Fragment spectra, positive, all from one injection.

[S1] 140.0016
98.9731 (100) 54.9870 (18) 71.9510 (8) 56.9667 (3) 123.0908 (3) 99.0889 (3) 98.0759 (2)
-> Likely inorganic or metal-containing ion. (p = 0.80). Retention time: 0.1 min.

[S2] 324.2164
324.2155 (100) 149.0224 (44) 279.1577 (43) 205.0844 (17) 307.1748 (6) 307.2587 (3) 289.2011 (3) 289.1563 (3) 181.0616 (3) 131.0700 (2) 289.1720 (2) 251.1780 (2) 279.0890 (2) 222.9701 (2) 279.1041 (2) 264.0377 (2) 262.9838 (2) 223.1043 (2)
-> Composition C18H30NO4+; not identified further. A better scan would help confirm this. (p = 0.96). Retention time: 0.1 min.
Annotated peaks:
324.2155 C18H30NO4+ (precursor)
279.1577 C16H23O4+ (C2H7N lost)
149.0224 C8H5O3+
131.0700 C6H11O3+

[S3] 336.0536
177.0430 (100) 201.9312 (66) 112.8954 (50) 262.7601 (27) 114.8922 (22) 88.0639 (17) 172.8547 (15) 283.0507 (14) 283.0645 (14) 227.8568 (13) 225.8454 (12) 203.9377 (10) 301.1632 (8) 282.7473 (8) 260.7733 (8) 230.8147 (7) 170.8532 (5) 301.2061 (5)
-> Likely inorganic or metal-containing ion. (p = 0.80). Retention time: 0.4 min.

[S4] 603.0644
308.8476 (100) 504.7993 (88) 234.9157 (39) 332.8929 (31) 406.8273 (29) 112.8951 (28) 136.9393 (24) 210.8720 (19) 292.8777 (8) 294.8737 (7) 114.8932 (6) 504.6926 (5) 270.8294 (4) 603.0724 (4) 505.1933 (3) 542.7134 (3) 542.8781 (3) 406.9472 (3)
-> Likely inorganic or metal-containing ion. (p = 0.80). Retention time: 0.4 min.

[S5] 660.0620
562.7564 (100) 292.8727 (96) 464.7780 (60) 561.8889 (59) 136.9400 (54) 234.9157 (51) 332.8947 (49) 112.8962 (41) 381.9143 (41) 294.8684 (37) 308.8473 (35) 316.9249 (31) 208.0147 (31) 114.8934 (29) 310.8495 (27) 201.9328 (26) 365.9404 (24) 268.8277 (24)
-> Likely inorganic or metal-containing ion. (p = 0.65). Retention time: 0.4 min.

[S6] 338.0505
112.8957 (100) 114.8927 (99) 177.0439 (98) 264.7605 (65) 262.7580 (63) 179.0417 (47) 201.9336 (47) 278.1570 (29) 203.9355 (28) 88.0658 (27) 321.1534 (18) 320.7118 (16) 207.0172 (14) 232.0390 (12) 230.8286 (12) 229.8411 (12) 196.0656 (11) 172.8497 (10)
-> Likely inorganic or metal-containing ion. (p = 0.80). Retention time: 0.4 min.

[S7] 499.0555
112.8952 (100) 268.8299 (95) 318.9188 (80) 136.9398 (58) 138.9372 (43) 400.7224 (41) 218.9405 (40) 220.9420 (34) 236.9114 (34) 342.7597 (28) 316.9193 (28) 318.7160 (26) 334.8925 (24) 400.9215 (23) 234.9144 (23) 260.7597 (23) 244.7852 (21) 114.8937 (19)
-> Likely inorganic or metal-containing ion. (p = 0.80). Retention time: 0.4 min.

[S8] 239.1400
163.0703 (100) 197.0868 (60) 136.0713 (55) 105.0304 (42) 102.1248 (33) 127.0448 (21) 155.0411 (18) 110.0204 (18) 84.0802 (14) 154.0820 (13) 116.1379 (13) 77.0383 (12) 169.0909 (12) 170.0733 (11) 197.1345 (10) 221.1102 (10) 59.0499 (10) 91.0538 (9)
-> Low-mass fragments fit 91.0538 C7H7+, 84.0802 C5H10N+, 77.0383 C6H5+, 59.0499 C3H7O+. Formula: undetermined. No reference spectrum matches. Retention time: 0.3 min.

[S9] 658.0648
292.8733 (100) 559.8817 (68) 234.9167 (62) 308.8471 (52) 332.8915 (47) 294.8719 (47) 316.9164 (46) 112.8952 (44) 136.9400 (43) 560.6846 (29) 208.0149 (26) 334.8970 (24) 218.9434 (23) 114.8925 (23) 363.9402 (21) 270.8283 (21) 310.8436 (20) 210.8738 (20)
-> Likely inorganic or metal-containing ion. (p = 0.65). Retention time: 0.4 min.

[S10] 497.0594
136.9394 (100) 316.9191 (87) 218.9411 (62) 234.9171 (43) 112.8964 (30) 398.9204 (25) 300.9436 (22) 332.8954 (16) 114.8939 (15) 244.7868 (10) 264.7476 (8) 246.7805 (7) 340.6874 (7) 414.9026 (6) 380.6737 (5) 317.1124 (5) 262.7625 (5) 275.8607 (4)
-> Likely inorganic or metal-containing ion. (p = 0.80). Retention time: 0.4 min.

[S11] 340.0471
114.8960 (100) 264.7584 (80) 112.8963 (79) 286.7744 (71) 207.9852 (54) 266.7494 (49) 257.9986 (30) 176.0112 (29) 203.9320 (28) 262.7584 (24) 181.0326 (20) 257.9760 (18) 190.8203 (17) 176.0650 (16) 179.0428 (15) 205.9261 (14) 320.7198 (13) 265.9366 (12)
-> Likely inorganic or metal-containing ion. (p = 0.65). Retention time: 0.4 min.

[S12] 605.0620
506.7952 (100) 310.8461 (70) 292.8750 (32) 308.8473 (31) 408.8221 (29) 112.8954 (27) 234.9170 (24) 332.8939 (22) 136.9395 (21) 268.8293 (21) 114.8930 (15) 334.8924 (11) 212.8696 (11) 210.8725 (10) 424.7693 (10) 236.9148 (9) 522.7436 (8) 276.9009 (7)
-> Likely inorganic or metal-containing ion. (p = 0.80). Retention time: 0.4 min.

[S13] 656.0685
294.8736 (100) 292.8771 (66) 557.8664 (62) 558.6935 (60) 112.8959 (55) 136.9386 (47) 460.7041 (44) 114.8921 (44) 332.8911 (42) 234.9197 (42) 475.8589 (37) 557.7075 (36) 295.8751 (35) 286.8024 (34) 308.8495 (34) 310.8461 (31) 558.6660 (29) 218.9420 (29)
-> Likely inorganic or metal-containing ion. (p = 0.80). Retention time: 0.4 min.

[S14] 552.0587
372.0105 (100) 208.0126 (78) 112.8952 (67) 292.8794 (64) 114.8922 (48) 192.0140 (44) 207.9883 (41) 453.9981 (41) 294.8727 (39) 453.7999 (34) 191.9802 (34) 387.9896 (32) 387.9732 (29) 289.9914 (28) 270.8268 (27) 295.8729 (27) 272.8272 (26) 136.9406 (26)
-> Likely inorganic or metal-containing ion. (p = 0.65). Retention time: 0.4 min.

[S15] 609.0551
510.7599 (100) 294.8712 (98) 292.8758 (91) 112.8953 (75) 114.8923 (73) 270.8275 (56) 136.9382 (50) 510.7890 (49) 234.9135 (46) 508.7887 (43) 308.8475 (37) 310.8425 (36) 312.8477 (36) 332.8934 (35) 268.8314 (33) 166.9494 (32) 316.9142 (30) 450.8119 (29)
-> Likely inorganic or metal-containing ion. A better scan would help confirm this. (p = 0.78). Retention time: 0.4 min.

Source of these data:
Organism: Mus musculus
Strain: C57BL/6
Time: 16 weeks of age
Material: dorsal root ganglia
Treatment: control diet
Data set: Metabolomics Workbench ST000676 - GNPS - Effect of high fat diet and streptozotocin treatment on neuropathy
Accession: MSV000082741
